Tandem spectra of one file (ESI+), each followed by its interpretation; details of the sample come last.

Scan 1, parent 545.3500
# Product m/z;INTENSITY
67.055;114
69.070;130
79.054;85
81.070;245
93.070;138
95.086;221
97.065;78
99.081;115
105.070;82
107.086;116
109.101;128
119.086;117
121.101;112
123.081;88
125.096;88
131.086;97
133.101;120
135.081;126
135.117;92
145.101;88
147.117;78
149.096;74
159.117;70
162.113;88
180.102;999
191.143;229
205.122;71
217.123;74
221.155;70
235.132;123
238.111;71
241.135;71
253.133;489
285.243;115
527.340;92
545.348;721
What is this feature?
Best ion formula, uncertain: C32H49O7+. RT 4.6 min.
Assigned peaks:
545.348 C32H49O7+ precursor
527.340 C32H47O6+ (loss of H2O)
285.243 C17H33O3+
235.132 C14H19O3+
221.155 C14H21O2+
217.123 C14H17O2+
205.122 C13H17O2+
191.143 C13H19O+
159.117 C12H15+
149.096 C10H13O+
147.117 C11H15+
145.101 C11H13+
135.117 C10H15+
135.081 C9H11O+
131.086 C10H11+
125.096 C8H13O+
123.081 C8H11O+
119.086 C9H11+
109.101 C8H13+
107.086 C8H11+
105.070 C8H9+
99.081 C6H11O+
97.065 C6H9O+
95.086 C7H11+
93.070 C7H9+
81.070 C6H9+
79.054 C6H7+
69.070 C5H9+
67.055 C5H7+

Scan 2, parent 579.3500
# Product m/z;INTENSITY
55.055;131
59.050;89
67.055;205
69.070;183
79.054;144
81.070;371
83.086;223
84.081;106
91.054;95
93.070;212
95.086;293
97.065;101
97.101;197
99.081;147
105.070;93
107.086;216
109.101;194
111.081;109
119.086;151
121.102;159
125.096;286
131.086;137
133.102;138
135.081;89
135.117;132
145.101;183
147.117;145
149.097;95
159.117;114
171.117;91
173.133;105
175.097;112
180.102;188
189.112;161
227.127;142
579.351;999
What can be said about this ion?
Fragments with one fitting formula: 173.133 C13H17+, 171.117 C13H15+, 159.117 C12H15+, 149.097 C10H13O+, 147.117 C11H15+, 145.101 C11H13+, 135.117 C10H15+, 131.086 C10H11+, 119.086 C9H11+, 109.101 C8H13+, 107.086 C8H11+, 105.070 C8H9+, 97.101 C7H13+, 95.086 C7H11+, 93.070 C7H9+, 91.054 C7H7+, 84.081 C5H10N+, 83.086 C6H11+, 81.070 C6H9+, 79.054 C6H7+, 69.070 C5H9+, 67.055 C5H7+, 59.050 C3H7O+, 55.055 C4H7+. RT 4.6 min.

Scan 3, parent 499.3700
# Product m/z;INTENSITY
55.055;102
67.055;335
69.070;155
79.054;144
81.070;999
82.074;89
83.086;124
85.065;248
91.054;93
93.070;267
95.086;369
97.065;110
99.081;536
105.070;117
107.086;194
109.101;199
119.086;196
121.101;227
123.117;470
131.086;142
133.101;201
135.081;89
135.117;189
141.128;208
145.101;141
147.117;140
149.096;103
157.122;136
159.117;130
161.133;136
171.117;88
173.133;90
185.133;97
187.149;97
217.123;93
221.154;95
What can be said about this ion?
Fragments with one fitting formula: 173.133 C13H17+, 171.117 C13H15+, 161.133 C12H17+, 159.117 C12H15+, 147.117 C11H15+, 145.101 C11H13+, 135.117 C10H15+, 131.086 C10H11+, 123.117 C9H15+, 119.086 C9H11+, 109.101 C8H13+, 107.086 C8H11+, 105.070 C8H9+, 95.086 C7H11+, 93.070 C7H9+, 91.054 C7H7+, 83.086 C6H11+, 81.070 C6H9+, 79.054 C6H7+, 69.070 C5H9+, 67.055 C5H7+, 55.055 C4H7+. Ranked ion formulas (unconfirmed): C32H52O2P+, score 0.08. RT 4.6 min.

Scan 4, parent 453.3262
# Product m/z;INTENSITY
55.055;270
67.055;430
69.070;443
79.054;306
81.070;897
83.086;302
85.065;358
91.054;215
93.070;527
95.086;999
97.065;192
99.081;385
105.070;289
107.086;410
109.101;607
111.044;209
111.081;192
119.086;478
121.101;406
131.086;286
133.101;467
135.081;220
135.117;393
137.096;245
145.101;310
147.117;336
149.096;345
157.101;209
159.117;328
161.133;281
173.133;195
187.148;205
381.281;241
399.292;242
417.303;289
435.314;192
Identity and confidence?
Neutral losses: H2O to 435.314. Fragments with one fitting formula: 173.133 C13H17+, 161.133 C12H17+, 159.117 C12H15+, 157.101 C12H13+, 147.117 C11H15+, 145.101 C11H13+, 135.117 C10H15+, 131.086 C10H11+, 119.086 C9H11+, 109.101 C8H13+, 107.086 C8H11+, 105.070 C8H9+, 95.086 C7H11+, 93.070 C7H9+, 91.054 C7H7+, 83.086 C6H11+, 81.070 C6H9+, 79.054 C6H7+, 69.070 C5H9+, 67.055 C5H7+, 55.055 C4H7+. Ranked ion formulas (unconfirmed): C24H45N4O2S+, score 0.31. RT 4.6 min.

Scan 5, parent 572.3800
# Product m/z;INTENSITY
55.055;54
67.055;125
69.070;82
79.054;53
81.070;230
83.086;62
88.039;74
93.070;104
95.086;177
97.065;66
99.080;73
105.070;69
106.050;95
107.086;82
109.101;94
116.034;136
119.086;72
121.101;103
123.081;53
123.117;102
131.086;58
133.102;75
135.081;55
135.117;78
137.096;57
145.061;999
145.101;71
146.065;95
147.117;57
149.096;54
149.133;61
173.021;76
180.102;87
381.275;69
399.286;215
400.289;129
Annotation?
Fragments with one fitting formula: 149.133 C11H17+, 147.117 C11H15+, 145.101 C11H13+, 135.117 C10H15+, 131.086 C10H11+, 123.117 C9H15+, 119.086 C9H11+, 116.034 C4H6NO3+, 109.101 C8H13+, 107.086 C8H11+, 106.050 C3H8NO3+, 105.070 C8H9+, 95.086 C7H11+, 93.070 C7H9+, 88.039 C3H6NO2+, 83.086 C6H11+, 81.070 C6H9+, 79.054 C6H7+, 69.070 C5H9+, 67.055 C5H7+, 55.055 C4H7+. RT 4.6 min.

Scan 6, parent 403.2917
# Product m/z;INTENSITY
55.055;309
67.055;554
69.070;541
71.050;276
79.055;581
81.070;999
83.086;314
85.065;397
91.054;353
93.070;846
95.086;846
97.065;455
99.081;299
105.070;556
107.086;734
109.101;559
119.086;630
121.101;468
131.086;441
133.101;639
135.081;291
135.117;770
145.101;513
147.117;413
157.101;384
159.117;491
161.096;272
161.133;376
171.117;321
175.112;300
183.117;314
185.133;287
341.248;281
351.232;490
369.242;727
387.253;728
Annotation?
Fragments with one fitting formula: 171.117 C13H15+, 161.133 C12H17+, 159.117 C12H15+, 157.101 C12H13+, 147.117 C11H15+, 145.101 C11H13+, 135.117 C10H15+, 131.086 C10H11+, 119.086 C9H11+, 109.101 C8H13+, 107.086 C8H11+, 105.070 C8H9+, 95.086 C7H11+, 93.070 C7H9+, 91.054 C7H7+, 83.086 C6H11+, 81.070 C6H9+, 79.055 C6H7+, 71.050 C4H7O+, 69.070 C5H9+, 67.055 C5H7+, 55.055 C4H7+. Ranked ion formulas (unconfirmed): C19H39N4O5+, score 0.12. RT 4.7 min.

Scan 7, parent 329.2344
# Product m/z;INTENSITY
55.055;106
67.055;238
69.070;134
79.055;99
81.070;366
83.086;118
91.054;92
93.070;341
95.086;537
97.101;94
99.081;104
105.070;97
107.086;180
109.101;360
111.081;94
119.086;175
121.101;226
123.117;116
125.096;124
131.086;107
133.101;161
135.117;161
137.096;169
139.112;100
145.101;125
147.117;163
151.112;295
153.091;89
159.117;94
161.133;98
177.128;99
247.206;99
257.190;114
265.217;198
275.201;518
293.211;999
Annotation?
Ion C18H33O5+, likely [M+H]+ of C18H32O5; structure open. Class: Fatty Acyls. RT 4.6 min.
Assigned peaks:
293.211 C18H29O3+ (loss of 2 H2O)
275.201 C18H27O2+ (loss of 3 H2O)
265.217 C17H29O2+ (loss of CH2O2 + H2O)
257.190 C18H25O+ (loss of H8O4)
247.206 C17H27O+ (loss of CH6O4)
177.128 C12H17O+
161.133 C12H17+
159.117 C12H15+
153.091 C9H13O2+
151.112 C10H15O+
147.117 C11H15+
145.101 C11H13+
139.112 C9H15O+
137.096 C9H13O+
135.117 C10H15+
131.086 C10H11+
125.096 C8H13O+
123.117 C9H15+
119.086 C9H11+
111.081 C7H11O+
109.101 C8H13+
107.086 C8H11+
105.070 C8H9+
99.081 C6H11O+
97.101 C7H13+
95.086 C7H11+
93.070 C7H9+
91.054 C7H7+
83.086 C6H11+
81.070 C6H9+
79.055 C6H7+
69.070 C5H9+
67.055 C5H7+
55.055 C4H7+

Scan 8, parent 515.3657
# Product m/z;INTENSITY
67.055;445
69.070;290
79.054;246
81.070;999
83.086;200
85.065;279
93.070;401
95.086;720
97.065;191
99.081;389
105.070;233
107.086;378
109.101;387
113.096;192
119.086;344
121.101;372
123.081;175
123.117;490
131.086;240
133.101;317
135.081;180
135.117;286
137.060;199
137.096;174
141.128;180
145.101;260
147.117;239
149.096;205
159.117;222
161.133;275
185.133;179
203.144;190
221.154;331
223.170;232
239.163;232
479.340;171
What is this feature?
Fragments with one fitting formula: 161.133 C12H17+, 159.117 C12H15+, 147.117 C11H15+, 145.101 C11H13+, 135.117 C10H15+, 131.086 C10H11+, 123.117 C9H15+, 119.086 C9H11+, 109.101 C8H13+, 107.086 C8H11+, 105.070 C8H9+, 95.086 C7H11+, 93.070 C7H9+, 83.086 C6H11+, 81.070 C6H9+, 79.054 C6H7+, 69.070 C5H9+, 67.055 C5H7+. RT 4.6 min.

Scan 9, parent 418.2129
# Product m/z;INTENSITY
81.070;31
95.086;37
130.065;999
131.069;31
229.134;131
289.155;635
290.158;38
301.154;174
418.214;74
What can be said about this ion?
Ion C25H28N3O3+, likely [M+H]+ of C25H27N3O3; structure open. RT 4.6 min.
Assigned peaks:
418.214 C25H28N3O3+ precursor
301.154 C17H21N2O3+
289.155 C16H21N2O3+
229.134 C14H17N2O+
130.065 C9H8N+

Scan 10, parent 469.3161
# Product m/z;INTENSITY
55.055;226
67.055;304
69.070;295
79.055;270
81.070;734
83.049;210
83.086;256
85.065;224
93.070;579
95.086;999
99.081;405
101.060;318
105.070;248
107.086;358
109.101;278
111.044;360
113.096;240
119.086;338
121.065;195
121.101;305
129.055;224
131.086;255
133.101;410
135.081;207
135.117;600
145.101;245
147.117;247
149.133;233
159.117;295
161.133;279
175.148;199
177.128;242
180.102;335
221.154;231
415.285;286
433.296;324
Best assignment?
Best ion formula, uncertain: C26H45O7+. This ion alone may not settle the call. RT 4.6 min.
Assigned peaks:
433.296 C26H41O5+ (loss of 2 H2O)
415.285 C26H39O4+ (loss of 3 H2O)
221.154 C14H21O2+
177.128 C12H17O+
175.148 C13H19+
161.133 C12H17+
159.117 C12H15+
149.133 C11H17+
147.117 C11H15+
145.101 C11H13+
135.117 C10H15+
135.081 C9H11O+
131.086 C10H11+
129.055 C6H9O3+
121.065 C8H9O+
119.086 C9H11+
113.096 C7H13O+
111.044 C6H7O2+
109.101 C8H13+
107.086 C8H11+
105.070 C8H9+
101.060 C5H9O2+
99.081 C6H11O+
95.086 C7H11+
93.070 C7H9+
85.065 C5H9O+
83.086 C6H11+
83.049 C5H7O+
81.070 C6H9+
79.055 C6H7+
69.070 C5H9+
67.055 C5H7+
55.055 C4H7+

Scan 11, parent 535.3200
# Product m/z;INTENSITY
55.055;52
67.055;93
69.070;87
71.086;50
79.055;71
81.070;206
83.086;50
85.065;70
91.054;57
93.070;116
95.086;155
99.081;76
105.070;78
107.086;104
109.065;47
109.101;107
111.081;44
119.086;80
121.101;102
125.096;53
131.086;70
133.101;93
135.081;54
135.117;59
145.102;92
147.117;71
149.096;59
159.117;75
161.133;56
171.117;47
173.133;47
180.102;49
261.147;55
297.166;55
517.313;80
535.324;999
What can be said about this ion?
Fragments with one fitting formula: 173.133 C13H17+, 171.117 C13H15+, 161.133 C12H17+, 159.117 C12H15+, 147.117 C11H15+, 145.102 C11H13+, 135.117 C10H15+, 131.086 C10H11+, 119.086 C9H11+, 109.101 C8H13+, 107.086 C8H11+, 105.070 C8H9+, 95.086 C7H11+, 93.070 C7H9+, 91.054 C7H7+, 83.086 C6H11+, 81.070 C6H9+, 79.055 C6H7+, 71.086 C5H11+, 69.070 C5H9+, 67.055 C5H7+, 55.055 C4H7+. Ranked ion formulas (unconfirmed): C29H47N2O5S+, score 0.43; C37H43O3+, score 0.42; C25H47N2O10+, score 0.11. RT 4.6 min.

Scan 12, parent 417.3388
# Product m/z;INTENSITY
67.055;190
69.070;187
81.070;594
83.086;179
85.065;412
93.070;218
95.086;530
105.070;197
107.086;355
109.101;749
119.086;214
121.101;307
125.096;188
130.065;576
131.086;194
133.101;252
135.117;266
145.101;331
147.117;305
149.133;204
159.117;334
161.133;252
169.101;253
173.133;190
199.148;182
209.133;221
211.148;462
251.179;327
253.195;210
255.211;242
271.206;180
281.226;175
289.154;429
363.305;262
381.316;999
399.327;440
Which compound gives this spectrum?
Ion C27H45O3+, likely [M+H-2H2O]+ of C27H48O5; structure open. Class: Steroids and steroid derivatives. RT 4.6 min.
Ranked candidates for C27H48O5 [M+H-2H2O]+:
0.06 CC(CO)CC(O)CC(C)C1CCC2C3C(O)CC4CC(O)CCC4(C)C3CC(O)C12C
0.05 Latimerol, CC(CCCC(CO)CO)C1CCC2C3C(O)CC4CC(O)CCC4(C)C3CC(O)C12C
0.04 5beta-Bufol, CC(CCCC(C)(O)CO)C1CCC2C3C(O)CC4CC(O)CCC4(C)C3CC(O)C12C
0.85 other
Assigned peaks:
399.327 C27H43O2+ (loss of H2O)
381.316 C27H41O+ (loss of 2 H2O)
363.305 C27H39+ (loss of 3 H2O)
271.206 C19H27O+
255.211 C19H27+
211.148 C16H19+
209.133 C16H17+
199.148 C15H19+
173.133 C13H17+
169.101 C13H13+
161.133 C12H17+
159.117 C12H15+
149.133 C11H17+
147.117 C11H15+
145.101 C11H13+
135.117 C10H15+
131.086 C10H11+
125.096 C8H13O+
119.086 C9H11+
109.101 C8H13+
107.086 C8H11+
105.070 C8H9+
95.086 C7H11+
93.070 C7H9+
85.065 C5H9O+
83.086 C6H11+
81.070 C6H9+
69.070 C5H9+
67.055 C5H7+

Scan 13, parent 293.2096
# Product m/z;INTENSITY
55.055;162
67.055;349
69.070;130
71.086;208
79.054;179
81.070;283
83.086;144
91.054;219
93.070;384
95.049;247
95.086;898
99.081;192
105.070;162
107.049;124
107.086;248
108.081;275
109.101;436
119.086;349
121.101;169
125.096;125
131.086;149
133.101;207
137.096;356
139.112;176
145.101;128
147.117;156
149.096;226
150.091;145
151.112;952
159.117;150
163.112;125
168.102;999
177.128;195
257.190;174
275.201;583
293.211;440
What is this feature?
The ion is C18H29O3+. Class: Fatty Acyls. RT 4.5 min.
Assigned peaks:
293.211 C18H29O3+ precursor
275.201 C18H27O2+ (loss of H2O)
257.190 C18H25O+ (loss of 2 H2O)
177.128 C12H17O+
163.112 C11H15O+
159.117 C12H15+
151.112 C10H15O+
149.096 C10H13O+
147.117 C11H15+
145.101 C11H13+
139.112 C9H15O+
137.096 C9H13O+
131.086 C10H11+
125.096 C8H13O+
119.086 C9H11+
109.101 C8H13+
107.086 C8H11+
107.049 C7H7O+
105.070 C8H9+
99.081 C6H11O+
95.086 C7H11+
95.049 C6H7O+
93.070 C7H9+
91.054 C7H7+
83.086 C6H11+
81.070 C6H9+
79.054 C6H7+
71.086 C5H11+
69.070 C5H9+
67.055 C5H7+
55.055 C4H7+

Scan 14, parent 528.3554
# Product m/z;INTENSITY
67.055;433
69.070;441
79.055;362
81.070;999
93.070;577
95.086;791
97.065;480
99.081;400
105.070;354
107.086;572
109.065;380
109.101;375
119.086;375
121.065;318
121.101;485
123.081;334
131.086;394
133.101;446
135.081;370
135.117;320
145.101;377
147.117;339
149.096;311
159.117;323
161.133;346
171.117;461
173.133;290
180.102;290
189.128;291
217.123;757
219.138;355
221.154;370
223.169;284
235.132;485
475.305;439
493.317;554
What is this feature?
Best ion formula, uncertain: C28H50NO8+. A better scan would help confirm this. RT 4.5 min.
Assigned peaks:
493.317 C28H45O7+ (loss of H2O + NH3)
475.305 C28H43O6+ (loss of 2 H2O + NH3)
235.132 C14H19O3+
223.169 C14H23O2+
221.154 C14H21O2+
219.138 C14H19O2+
217.123 C14H17O2+
189.128 C13H17O+
180.102 C10H14NO2+
173.133 C13H17+
171.117 C13H15+
161.133 C12H17+
159.117 C12H15+
149.096 C10H13O+
147.117 C11H15+
145.101 C11H13+
135.117 C10H15+
135.081 C9H11O+
131.086 C10H11+
123.081 C8H11O+
121.065 C8H9O+
119.086 C9H11+
109.101 C8H13+
109.065 C7H9O+
107.086 C8H11+
105.070 C8H9+
99.081 C6H11O+
97.065 C6H9O+
95.086 C7H11+
93.070 C7H9+
81.070 C6H9+
79.055 C6H7+
69.070 C5H9+
67.055 C5H7+

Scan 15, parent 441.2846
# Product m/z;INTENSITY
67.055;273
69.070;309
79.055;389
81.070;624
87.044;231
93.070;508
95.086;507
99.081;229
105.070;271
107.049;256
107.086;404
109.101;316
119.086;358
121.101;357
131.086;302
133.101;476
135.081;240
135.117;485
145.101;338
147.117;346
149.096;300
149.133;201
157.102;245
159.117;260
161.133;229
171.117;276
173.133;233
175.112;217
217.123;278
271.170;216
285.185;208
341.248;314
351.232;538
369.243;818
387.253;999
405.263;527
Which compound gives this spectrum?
Ion C24H41O7+, likely [M+H]+ of C24H40O7; structure open. RT 4.7 min.
Assigned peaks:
405.263 C24H37O5+ (loss of 2 H2O)
387.253 C24H35O4+ (loss of 3 H2O)
369.243 C24H33O3+ (loss of H8O4)
351.232 C24H31O2+ (loss of H10O5)
341.248 C23H33O2+
217.123 C14H17O2+
175.112 C12H15O+
173.133 C13H17+
171.117 C13H15+
161.133 C12H17+
159.117 C12H15+
157.102 C12H13+
149.133 C11H17+
149.096 C10H13O+
147.117 C11H15+
145.101 C11H13+
135.117 C10H15+
135.081 C9H11O+
131.086 C10H11+
119.086 C9H11+
109.101 C8H13+
107.086 C8H11+
107.049 C7H7O+
105.070 C8H9+
99.081 C6H11O+
95.086 C7H11+
93.070 C7H9+
87.044 C4H7O2+
81.070 C6H9+
79.055 C6H7+
69.070 C5H9+
67.055 C5H7+

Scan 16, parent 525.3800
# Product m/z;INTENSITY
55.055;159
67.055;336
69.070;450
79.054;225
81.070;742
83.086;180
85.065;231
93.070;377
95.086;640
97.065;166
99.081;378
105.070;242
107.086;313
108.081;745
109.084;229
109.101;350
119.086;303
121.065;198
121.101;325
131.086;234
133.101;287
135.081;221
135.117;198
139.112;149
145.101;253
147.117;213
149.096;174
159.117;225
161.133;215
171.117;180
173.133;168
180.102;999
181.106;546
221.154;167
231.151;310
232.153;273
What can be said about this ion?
Best ion formula, uncertain: C30H53O7+. RT 4.7 min.
Ranked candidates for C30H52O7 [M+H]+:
0.10 Cubensic acid, CCC(C)CC(C=C(C)C(O)C(C)C=CC(O)C(C)C=CC(O)C(C)C=C(C)C(O)C(C)C(=O)O)CO
0.90 other
Assigned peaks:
221.154 C14H21O2+
173.133 C13H17+
171.117 C13H15+
161.133 C12H17+
159.117 C12H15+
149.096 C10H13O+
147.117 C11H15+
145.101 C11H13+
139.112 C9H15O+
135.117 C10H15+
135.081 C9H11O+
131.086 C10H11+
121.065 C8H9O+
119.086 C9H11+
109.101 C8H13+
107.086 C8H11+
105.070 C8H9+
99.081 C6H11O+
97.065 C6H9O+
95.086 C7H11+
93.070 C7H9+
85.065 C5H9O+
83.086 C6H11+
81.070 C6H9+
79.054 C6H7+
69.070 C5H9+
67.055 C5H7+
55.055 C4H7+

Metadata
Mass spectrometer: Q Exactive
Method: C18 positive ESI, Q Exactive
Run type: blank
Title: Amerindians UrbanizationGradient
